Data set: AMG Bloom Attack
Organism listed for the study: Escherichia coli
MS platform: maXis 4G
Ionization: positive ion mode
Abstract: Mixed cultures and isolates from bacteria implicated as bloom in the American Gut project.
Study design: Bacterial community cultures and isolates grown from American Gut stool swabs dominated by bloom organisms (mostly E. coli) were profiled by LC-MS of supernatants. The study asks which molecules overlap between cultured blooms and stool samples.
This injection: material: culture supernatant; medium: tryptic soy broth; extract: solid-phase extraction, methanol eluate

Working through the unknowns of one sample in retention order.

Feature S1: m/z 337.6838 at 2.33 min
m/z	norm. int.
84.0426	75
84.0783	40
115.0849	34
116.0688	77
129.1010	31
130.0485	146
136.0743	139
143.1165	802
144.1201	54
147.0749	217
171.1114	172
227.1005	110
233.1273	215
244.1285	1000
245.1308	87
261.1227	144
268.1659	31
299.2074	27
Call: By mass alone: 116.0688 C5H10NO2+. Formula: undetermined. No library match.

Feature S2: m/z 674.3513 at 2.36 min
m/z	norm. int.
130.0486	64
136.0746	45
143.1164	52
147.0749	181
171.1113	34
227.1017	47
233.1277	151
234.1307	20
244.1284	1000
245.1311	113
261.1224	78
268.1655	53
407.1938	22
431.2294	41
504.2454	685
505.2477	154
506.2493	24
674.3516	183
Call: [M+H]+ of C32H47N7O9; a weak lead is CC(N)C(=O)NC(C(=O)N1CCCC1C(=O)NC(Cc1ccc(O)cc1)C(=O)N1CCCC1C(=O)NC(CCC(N)=O)C(=O)O)C(C)C or something close to it.
Structure candidates for C32H47N7O9 [M+H]+, most likely first: CC(N)C(=O)NC(C(=O)N1CCCC1C(=O)NC(Cc1ccc(O)cc1)C(=O)N1CCCC1C(=O)NC(CCC(N)=O)C(=O)O)C(C)C: 0.52; not listed: 0.48
Peaks: 130.0486 C5H8NO3+; 136.0746 C8H10NO+; 143.1164 C7H15N2O+; 233.1277 C13H17N2O2+; 261.1224 C14H17N2O3+; 268.1655 C13H22N3O3+; 674.3516 precursor

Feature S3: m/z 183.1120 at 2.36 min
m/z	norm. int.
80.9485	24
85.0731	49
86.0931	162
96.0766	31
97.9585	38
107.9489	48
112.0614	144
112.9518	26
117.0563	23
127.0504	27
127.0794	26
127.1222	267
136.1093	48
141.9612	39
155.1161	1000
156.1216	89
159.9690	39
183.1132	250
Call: Composition C9H15N2O2+; not identified further. This scan alone may not settle the call.
Peaks: 127.1222 C7H15N2+ (C2O2 lost); 155.1161 C8H15N2O+ (CO lost); 183.1132 precursor

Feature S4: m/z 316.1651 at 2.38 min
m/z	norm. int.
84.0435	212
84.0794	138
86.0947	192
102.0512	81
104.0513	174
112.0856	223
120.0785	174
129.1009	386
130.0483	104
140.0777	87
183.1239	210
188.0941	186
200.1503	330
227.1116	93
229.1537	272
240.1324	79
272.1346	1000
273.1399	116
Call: Tentative composition C17H22N3O3+. Another ion of the same compound would help confirm this.

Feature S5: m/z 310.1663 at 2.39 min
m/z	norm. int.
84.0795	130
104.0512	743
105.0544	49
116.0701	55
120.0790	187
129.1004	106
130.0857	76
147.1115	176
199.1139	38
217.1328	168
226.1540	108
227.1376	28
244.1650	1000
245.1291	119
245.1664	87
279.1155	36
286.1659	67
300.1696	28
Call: Tentative composition C16H24NO5+. May be an in-source fragment.

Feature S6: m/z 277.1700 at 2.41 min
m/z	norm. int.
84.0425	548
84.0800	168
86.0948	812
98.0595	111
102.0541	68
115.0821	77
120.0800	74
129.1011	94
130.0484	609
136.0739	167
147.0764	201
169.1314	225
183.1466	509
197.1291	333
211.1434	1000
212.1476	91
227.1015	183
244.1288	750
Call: By mass alone: 102.0541 C4H8NO2+, 86.0948 C5H12N+, 84.0800 C5H10N+. Formula: undetermined. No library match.

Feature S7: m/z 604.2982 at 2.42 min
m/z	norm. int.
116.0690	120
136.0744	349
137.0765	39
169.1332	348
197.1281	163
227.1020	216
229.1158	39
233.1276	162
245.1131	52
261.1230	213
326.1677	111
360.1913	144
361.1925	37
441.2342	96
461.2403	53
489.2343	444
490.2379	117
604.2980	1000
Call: [M+H]+ of C29H41N5O9; probably beta-casochemotide-1, CC(C)C(NC(=O)C1CCCN1C(=O)C(N)Cc1ccc(O)cc1)C(=O)NC(CCC(=O)O)C(=O)N1CCCC1C(=O)O or a near isomer.
Structure candidates for C29H41N5O9 [M+H]+, most likely first: beta-casochemotide-1, CC(C)C(NC(=O)C1CCCN1C(=O)C(N)Cc1ccc(O)cc1)C(=O)NC(CCC(=O)O)C(=O)N1CCCC1C(=O)O: 0.77; not listed: 0.23
Peaks: 136.0744 C8H10NO+; 169.1332 C9H17N2O+; 197.1281 C10H17N2O2+; 227.1020 C10H15N2O4+; 233.1276 C13H17N2O2+; 245.1131 C10H17N2O5+; 261.1230 C14H17N2O3+; 489.2343 C24H33N4O7+ (C5H9NO2 lost); 604.2980 precursor

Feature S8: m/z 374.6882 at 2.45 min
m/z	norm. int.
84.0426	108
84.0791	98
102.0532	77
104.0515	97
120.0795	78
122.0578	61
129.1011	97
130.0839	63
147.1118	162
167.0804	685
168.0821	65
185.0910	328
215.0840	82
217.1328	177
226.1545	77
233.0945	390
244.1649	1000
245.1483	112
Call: By mass alone: 102.0532 C4H8NO2+, 84.0791 C5H10N+. Formula: undetermined. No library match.
